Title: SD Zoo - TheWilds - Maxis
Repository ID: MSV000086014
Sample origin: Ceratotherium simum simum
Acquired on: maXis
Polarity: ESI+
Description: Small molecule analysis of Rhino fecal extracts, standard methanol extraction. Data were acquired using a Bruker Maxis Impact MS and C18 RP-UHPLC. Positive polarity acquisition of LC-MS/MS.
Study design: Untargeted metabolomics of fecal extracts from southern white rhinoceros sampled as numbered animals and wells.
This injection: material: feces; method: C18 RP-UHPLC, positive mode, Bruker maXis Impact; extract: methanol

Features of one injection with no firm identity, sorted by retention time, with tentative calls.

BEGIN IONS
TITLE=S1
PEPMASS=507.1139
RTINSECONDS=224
331.0819 100 C17H15O7+ (loss of C6H8O6)
347.0764 25
303.0506 23 C15H11O7+
332.0845 20
315.0511 7 C16H11O7+ (loss of C7H12O6)
316.0604 4
304.0573 4
348.0789 3
333.0891 3
END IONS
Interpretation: Likely 7-GlcA tricin, COc1cc(-c2cc(=O)c3c(O)cc(OC4OC(C(=O)O)C(O)C(O)C4O)cc3o2)cc(OC)c1O or a close isomer (C23H22O13, [M+H]+). Class: Flavonoids.
Possible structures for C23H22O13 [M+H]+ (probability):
- 7-GlcA tricin, COc1cc(-c2cc(=O)c3c(O)cc(OC4OC(C(=O)O)C(O)C(O)C4O)cc3o2)cc(OC)c1O, p=32%
- COc1cc(-c2cc(=O)c3c(O)cc(OC4OC(C(=O)O)C(O)C(O)C4O)cc3o2)cc(O)c1OC, p=3%
- something else, p=65%

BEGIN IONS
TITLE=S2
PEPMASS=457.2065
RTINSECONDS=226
133.1013 100 C10H13+
137.0965 80 C9H13O+
177.1644 34 C13H21+
191.1420 32
149.1327 26 C11H17+
121.1023 20 C9H13+
134.1053 18
209.1548 15 C13H21O2+
455.2300 11
173.1350 11
END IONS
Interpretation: C22H33O10+; most likely C22H32O10 as [M+H]+. No structure assigned.
Possible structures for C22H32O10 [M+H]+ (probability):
- CC1=CC(=O)CC(C)(C)C1C=CC(C)OC1OC(COC(=O)CC(=O)O)C(O)C(O)C1O (in silico), p=22%
- something else, p=78%

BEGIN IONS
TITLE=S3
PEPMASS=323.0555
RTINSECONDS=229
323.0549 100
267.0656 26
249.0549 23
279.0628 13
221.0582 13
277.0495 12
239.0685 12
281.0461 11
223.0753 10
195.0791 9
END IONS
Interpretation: Mass differences fit C2H2O to 281.0461.

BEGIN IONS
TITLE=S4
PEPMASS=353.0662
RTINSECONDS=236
353.0663 100 C19H13O7+ precursor
338.0437 58 C18H10O7+•
321.0397 46
265.0515 20 C16H9O4+ (loss of C3H4O3)
293.0445 16
339.0474 14
294.0499 12
322.0431 12
351.2140 10
297.0746 9
END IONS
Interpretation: C19H13O7+; most likely C19H12O7 as [M+H]+. No structure assigned.
Possible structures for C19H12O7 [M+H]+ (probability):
- 7,8-dihydroxy-6-(7-methoxy-2-oxochromen-8-yl)chromen-2-one, COc1ccc2ccc(=O)oc2c1-c1cc2ccc(=O)oc2c(O)c1O, p=8%
- COc1cc(-c2cc3cc(C(=O)O)oc4cc(=O)cc(o2)c34)ccc1O, p=6%
- something else, p=86%

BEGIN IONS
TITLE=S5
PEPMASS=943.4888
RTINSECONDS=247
437.3404 100
781.4399 89 C41H65O14+ (loss of C6H10O5)
455.3518 64
763.4272 47 C41H63O13+ (loss of C6H12O6)
419.3343 43 C30H43O+
782.4362 37 C37H66O17+•
438.3466 37
645.1837 27
456.3548 24
215.1791 22
END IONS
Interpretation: Composition C47H75O19+; not identified further. Class: Prenol lipids.

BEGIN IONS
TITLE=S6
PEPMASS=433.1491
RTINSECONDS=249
137.0604 100 C8H9O2+
271.0970 24 C16H15O4+ (loss of C6H10O5)
161.0604 10 C10H9O2+
138.0639 10
123.0450 7 C7H7O2+
147.0447 4 C9H7O2+
272.0999 4
243.1021 2
END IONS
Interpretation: Likely Medicocarpin, COc1ccc2c(c1)OC1c3ccc(OC4OC(CO)C(O)C(O)C4O)cc3OCC21 or a close isomer (C22H24O9, [M+H]+). Class: Isoflavonoids.
Possible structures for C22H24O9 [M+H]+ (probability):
- Medicocarpin, COc1ccc2c(c1)OC1c3ccc(OC4OC(CO)C(O)C(O)C4O)cc3OCC21, p=74%
- something else, p=26%

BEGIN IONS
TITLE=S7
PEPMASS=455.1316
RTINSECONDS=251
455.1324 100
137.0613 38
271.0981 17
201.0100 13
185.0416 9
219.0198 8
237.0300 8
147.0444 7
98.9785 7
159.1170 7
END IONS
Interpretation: Composition C22H24NaO9+; not identified further. Another ion of the same compound would help confirm this.

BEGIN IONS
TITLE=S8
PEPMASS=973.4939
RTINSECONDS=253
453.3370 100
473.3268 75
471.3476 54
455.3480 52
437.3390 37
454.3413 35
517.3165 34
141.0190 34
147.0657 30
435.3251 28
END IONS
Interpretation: C48H75O20+; most likely C48H74O20 as [M+H]+. No structure assigned. The selected precursor is its M+2 isotope peak.
